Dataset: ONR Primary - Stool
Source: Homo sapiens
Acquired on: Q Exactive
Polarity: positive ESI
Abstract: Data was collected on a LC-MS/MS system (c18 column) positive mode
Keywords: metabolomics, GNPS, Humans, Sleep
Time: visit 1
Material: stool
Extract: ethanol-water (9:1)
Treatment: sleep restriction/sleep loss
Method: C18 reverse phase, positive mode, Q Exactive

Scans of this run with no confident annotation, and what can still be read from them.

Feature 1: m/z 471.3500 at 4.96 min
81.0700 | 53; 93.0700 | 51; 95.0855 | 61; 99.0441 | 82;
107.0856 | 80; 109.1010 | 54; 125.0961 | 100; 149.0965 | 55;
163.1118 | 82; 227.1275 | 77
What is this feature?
Tentative formulas, best first: C27H51O4S+ (score 0.45, explains 100%). Fragments with one fitting formula: 163.1118 C11H15O+, 109.1010 C8H13+, 107.0856 C8H11+, 99.0441 C5H7O2+, 95.0855 C7H11+, 93.0700 C7H9+, 81.0700 C6H9+.

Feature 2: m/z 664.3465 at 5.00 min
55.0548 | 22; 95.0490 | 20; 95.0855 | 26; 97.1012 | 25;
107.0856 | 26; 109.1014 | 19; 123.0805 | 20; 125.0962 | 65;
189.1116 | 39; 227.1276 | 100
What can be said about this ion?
Tentative formulas, best first: C38H50NO9+ (score 0.33, explains 100%). Fragments with one fitting formula: 109.1014 C8H13+, 107.0856 C8H11+, 97.1012 C7H13+, 95.0855 C7H11+, 95.0490 C6H7O+, 55.0548 C4H7+.

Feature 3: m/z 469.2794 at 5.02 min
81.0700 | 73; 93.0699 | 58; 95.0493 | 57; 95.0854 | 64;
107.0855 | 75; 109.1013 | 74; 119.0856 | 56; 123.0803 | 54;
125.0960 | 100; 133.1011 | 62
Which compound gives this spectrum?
Best ion formula, uncertain: C25H41O8+.
Fragment ions: m/z 119.0856 C9H11+; m/z 109.1013 C8H13+; m/z 107.0855 C8H11+; m/z 95.0854 C7H11+; m/z 95.0493 C6H7O+; m/z 93.0699 C7H9+; m/z 81.0700 C6H9+

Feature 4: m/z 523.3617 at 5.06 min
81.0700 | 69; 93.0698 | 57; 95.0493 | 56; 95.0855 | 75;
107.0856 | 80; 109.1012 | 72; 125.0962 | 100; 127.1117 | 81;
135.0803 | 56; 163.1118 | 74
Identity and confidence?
Best ion formula, uncertain: C30H51O7+.
Fragment ions: m/z 163.1118 C11H15O+; m/z 127.1117 C8H15O+; m/z 109.1012 C8H13+; m/z 107.0856 C8H11+; m/z 95.0855 C7H11+; m/z 95.0493 C6H7O+; m/z 93.0698 C7H9+; m/z 81.0700 C6H9+

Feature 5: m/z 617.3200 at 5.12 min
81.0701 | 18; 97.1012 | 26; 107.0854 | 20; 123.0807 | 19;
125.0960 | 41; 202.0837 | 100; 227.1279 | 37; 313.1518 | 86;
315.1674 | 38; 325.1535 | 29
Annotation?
Fragments with one fitting formula: 107.0854 C8H11+, 97.1012 C7H13+, 81.0701 C6H9+.

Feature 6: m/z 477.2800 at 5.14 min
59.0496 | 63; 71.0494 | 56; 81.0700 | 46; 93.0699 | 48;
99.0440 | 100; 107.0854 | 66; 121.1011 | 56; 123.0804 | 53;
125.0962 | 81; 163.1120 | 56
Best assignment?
Fragments with one fitting formula: 163.1120 C11H15O+, 107.0854 C8H11+, 99.0440 C5H7O2+, 93.0699 C7H9+, 81.0700 C6H9+, 71.0494 C4H7O+, 59.0496 C3H7O+.

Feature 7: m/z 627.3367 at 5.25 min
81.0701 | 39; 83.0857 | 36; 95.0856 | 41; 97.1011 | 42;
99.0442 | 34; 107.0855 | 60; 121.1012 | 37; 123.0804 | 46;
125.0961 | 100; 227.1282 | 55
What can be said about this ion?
Tentative formulas, best first: C32H51O12+ (score 0.71, explains 100%). The first would be C32H50O12 as [M+H]+. Assuming C32H51O12+: assigned ions: 227.1282 C12H19O4+, 107.0855 C8H11+, 99.0442 C5H7O2+, 97.1011 C7H13+, 95.0856 C7H11+, 83.0857 C6H11+, 81.0701 C6H9+.

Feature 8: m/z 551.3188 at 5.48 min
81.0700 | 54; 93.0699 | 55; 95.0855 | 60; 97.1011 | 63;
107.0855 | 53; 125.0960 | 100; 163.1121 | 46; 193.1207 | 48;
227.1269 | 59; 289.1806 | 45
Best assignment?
Best ion formula, uncertain: C28H48NaO9+. Another ion of the same compound would help confirm this.
Fragment ions: m/z 289.1806 C18H25O3+; m/z 227.1269 C12H19O4+; m/z 193.1207 C10H18NaO2+; m/z 163.1121 C11H15O+; m/z 107.0855 C8H11+; m/z 97.1011 C7H13+; m/z 95.0855 C7H11+; m/z 93.0699 C7H9+; m/z 81.0700 C6H9+
